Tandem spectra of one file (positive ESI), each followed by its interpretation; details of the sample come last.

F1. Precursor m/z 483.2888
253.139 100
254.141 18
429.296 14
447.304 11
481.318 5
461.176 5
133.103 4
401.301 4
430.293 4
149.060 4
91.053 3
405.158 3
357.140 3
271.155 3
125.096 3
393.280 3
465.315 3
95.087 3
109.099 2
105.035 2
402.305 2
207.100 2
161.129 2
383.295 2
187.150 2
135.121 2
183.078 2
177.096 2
Ion formula probably C24H44NaO8+. (p = 0.80). Eluted at 378 s.
Peaks: 253.139 = C12H22NaO4+ | 133.103 = C10H13+

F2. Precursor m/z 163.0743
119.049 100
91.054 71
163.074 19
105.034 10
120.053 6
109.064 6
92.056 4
Ion formula probably C8H12NaO2+. Eluted at 381 s.

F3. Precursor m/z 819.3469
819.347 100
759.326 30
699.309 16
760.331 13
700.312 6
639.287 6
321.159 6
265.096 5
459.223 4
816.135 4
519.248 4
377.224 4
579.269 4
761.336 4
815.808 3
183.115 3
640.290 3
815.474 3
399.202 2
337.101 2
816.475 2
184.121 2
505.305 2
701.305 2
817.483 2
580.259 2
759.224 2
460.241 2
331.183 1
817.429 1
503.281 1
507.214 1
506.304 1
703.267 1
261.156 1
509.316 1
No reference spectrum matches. No confident formula. Losses from the precursor: C2H4O2 to 759.326, C6H12O6 to 639.287. Eluted at 383 s.

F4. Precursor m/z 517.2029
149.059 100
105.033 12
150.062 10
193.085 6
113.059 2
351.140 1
Ion formula probably C27H33O10+. A better scan would help confirm this. (p = 0.78). Eluted at 385 s.
Possible structures for C27H32O10 [M+H]+ (probability): O=C(CCCC(=O)OCCOCCOC(=O)c1ccccc1)OCCOCCOC(=O)c1ccccc1 (in silico): 0.11 | none of these: 0.89
Peaks: 193.085 = C11H13O3+ | 149.059 = C9H9O2+ | 105.033 = C7H5O+

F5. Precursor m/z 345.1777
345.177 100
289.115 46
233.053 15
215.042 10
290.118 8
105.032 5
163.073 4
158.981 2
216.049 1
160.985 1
Likely formula C15H31O5P ([M+Na]+, ion C15H31NaO5P+). A better scan would help confirm this. (p = 0.73). Eluted at 386 s.
Possible structures for C15H31O5P [M+Na]+ (probability): butyl 3-dibutoxyphosphorylpropanoate, CCCCOC(=O)CCP(=O)(OCCCC)OCCCC: 0.33 | butyl 2-dibutoxyphosphorylpropanoate, CCCCOC(=O)C(C)P(=O)(OCCCC)OCCCC: 0.05 | none of these: 0.62
Peaks: 345.177 = C15H31NaO5P+ (precursor) | 289.115 = C11H23NaO5P+ (loss of C4H8) | 233.053 = C7H15NaO5P+

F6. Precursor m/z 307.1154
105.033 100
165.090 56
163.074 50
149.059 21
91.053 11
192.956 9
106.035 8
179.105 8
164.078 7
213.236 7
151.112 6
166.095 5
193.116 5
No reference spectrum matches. Tentative formulas, best first: C11H19N2O8+ (score 0.11, explains 84%). Eluted at 386 s.

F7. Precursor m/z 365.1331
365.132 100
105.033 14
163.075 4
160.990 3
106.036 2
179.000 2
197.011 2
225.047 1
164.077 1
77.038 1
[M+Na]+ of C20H22O5; best candidate, uncertain: Di(propylene glycol) dibenzoate, CC(COCC(C)OC(=O)c1ccccc1)OC(=O)c1ccccc1. Class: Benzene and substituted derivatives. Another ion of the same compound would help confirm this. (p = 0.54). Eluted at 395 s.

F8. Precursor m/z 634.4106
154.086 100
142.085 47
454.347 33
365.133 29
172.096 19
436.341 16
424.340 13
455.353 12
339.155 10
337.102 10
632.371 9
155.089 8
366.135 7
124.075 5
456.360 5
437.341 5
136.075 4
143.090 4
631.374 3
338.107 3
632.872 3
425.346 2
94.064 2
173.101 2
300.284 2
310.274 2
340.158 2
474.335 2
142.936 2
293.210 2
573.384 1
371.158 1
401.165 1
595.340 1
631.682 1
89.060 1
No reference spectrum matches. Tentative formulas, best first: C32H61NO9P+ (score 0.33, explains 87%). Losses from the precursor: C6H12O6 to 454.347. Eluted at 397 s.

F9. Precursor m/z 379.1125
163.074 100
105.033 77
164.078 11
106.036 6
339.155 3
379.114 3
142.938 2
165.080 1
Likely formula C20H20O6 ([M+Na]+, ion C20H20NaO6+). Class: Benzene and substituted derivatives. A better scan would help confirm this. (p = 0.74). Eluted at 398 s.

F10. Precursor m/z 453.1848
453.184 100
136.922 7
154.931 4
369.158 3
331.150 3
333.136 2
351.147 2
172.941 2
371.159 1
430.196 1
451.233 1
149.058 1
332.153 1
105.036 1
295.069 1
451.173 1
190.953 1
Ion formula probably C24H30NaO7+. A better scan would help confirm this. Eluted at 400 s.

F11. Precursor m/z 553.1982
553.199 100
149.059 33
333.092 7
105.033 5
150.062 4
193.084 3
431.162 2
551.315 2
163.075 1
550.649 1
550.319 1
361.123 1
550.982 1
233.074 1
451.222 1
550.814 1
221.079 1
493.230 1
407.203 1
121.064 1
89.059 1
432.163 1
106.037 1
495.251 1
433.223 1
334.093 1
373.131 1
Ion formula probably C28H34NaO10+. A better scan would help confirm this. (p = 0.70). Eluted at 401 s.
Possible structures for C28H34O10 [M+Na]+ (probability): bis[2-(2-benzoyloxyethoxy)ethyl] hexanedioate, O=C(CCCCC(=O)OCCOCCOC(=O)c1ccccc1)OCCOCCOC(=O)c1ccccc1: 0.34 | none of these: 0.66
Peaks: 553.199 = C28H34NaO10+ (precursor) | 333.092 = C15H18NaO7+ | 193.084 = C9H14NaO3+ | 163.075 = C10H11O2+

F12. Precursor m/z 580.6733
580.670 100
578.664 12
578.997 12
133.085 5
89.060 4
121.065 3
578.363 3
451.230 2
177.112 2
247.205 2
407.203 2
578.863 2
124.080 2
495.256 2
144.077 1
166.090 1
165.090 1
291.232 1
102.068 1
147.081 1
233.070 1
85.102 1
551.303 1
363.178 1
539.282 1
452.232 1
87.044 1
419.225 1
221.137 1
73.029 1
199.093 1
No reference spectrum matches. No confident formula. Fragments with one fitting formula: 89.060 C4H9O2+, 87.044 C4H7O2+, 85.102 C6H13+, 73.029 C3H5O2+. Eluted at 410 s.

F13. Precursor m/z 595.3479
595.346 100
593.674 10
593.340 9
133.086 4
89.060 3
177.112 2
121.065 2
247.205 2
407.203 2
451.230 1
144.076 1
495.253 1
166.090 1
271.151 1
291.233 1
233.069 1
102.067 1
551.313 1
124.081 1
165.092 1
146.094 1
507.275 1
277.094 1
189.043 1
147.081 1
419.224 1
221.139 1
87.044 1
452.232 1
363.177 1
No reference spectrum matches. No confident formula. Fragments with one fitting formula: 89.060 C4H9O2+, 87.044 C4H7O2+. Eluted at 410 s.

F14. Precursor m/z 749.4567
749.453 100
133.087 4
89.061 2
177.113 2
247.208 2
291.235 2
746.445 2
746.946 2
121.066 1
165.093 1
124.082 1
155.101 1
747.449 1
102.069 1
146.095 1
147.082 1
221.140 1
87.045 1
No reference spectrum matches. No confident formula. Fragments with one fitting formula: 89.061 C4H9O2+, 87.045 C4H7O2+. Eluted at 412 s.

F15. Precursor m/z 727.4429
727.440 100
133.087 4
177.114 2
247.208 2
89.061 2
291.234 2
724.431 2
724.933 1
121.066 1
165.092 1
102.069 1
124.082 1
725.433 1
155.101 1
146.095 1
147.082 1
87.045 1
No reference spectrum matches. No confident formula. Fragments with one fitting formula: 89.061 C4H9O2+, 87.045 C4H7O2+. Eluted at 412 s.

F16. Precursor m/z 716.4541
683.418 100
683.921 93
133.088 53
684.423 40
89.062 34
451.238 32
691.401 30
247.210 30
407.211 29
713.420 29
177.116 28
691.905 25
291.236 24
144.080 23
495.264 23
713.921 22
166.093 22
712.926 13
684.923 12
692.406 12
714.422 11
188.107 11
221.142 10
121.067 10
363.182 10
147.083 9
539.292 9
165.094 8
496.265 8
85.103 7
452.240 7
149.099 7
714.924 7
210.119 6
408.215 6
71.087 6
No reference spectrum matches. No confident formula. Fragments with one fitting formula: 89.062 C4H9O2+, 85.103 C6H13+, 71.087 C5H11+. Eluted at 414 s.

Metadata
Sample origin: Homo sapiens
Mass spectrometer: maXis
Study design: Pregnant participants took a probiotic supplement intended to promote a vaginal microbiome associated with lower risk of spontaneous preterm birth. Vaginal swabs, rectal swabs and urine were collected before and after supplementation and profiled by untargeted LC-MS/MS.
Material: rectal swab
Clinical group: pregnant
Treatment: before probiotic supplement
Method: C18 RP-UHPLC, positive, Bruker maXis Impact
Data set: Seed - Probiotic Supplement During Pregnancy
